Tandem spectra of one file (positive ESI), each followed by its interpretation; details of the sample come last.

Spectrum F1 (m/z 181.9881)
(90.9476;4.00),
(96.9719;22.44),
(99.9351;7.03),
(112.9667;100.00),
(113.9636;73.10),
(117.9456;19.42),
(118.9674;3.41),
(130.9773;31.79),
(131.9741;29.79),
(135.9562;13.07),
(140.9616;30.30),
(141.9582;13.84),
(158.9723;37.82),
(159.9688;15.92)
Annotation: Reads as inorganic or metal-containing ion. tR 0.6 min.

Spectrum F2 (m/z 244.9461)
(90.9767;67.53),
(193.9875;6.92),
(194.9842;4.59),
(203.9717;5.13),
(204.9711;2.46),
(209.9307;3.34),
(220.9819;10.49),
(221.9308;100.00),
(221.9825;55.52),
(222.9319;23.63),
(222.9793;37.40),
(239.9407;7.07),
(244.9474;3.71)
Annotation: Reads as inorganic or metal-containing ion. tR 0.6 min.

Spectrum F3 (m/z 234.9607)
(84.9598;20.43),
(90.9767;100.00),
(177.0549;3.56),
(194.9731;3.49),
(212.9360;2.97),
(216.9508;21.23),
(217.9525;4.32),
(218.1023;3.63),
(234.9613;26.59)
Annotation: Reads as inorganic or metal-containing ion. tR 0.6 min.

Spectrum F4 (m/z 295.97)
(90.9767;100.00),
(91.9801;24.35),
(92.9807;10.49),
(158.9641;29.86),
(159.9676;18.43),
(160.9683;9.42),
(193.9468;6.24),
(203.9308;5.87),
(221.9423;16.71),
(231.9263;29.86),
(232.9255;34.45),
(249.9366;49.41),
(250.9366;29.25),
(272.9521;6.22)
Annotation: Reads as inorganic or metal-containing ion. tR 0.6 min.

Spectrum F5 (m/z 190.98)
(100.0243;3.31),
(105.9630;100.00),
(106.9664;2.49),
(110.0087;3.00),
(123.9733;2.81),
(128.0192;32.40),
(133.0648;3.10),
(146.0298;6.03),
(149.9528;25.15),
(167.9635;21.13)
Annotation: Reads as inorganic or metal-containing ion. tR 0.6 min.

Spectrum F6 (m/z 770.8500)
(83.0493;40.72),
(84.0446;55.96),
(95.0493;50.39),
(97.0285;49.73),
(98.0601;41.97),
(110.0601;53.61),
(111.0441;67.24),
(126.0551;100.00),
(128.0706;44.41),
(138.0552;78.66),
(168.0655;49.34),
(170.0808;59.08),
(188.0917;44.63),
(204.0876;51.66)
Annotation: By mass alone: 84.0446 C4H6NO+. Commonly read as 84.0446 (glutamate or glutamine fragment), though other structures fit. tR 0.6 min.

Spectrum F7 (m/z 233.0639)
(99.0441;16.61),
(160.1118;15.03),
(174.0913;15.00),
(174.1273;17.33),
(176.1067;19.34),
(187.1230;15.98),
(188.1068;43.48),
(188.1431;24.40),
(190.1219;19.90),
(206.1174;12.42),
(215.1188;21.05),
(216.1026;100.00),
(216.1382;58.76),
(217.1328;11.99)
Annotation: No confident match or formula. tR 0.6 min.

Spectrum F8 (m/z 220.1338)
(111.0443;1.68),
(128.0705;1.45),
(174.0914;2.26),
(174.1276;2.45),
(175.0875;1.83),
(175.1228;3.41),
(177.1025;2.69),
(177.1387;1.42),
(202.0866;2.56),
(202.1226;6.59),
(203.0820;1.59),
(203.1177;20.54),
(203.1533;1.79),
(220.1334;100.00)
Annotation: By mass alone: 174.1276 C12H16N+. tR 0.7 min.

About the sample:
Source given for the study: environmental samples
Instrument: Q Exactive
Preparation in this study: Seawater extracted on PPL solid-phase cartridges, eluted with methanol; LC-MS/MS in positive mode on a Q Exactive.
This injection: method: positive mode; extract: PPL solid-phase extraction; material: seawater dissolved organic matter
Title: Marine DOM Hawaii K-Bay Survey
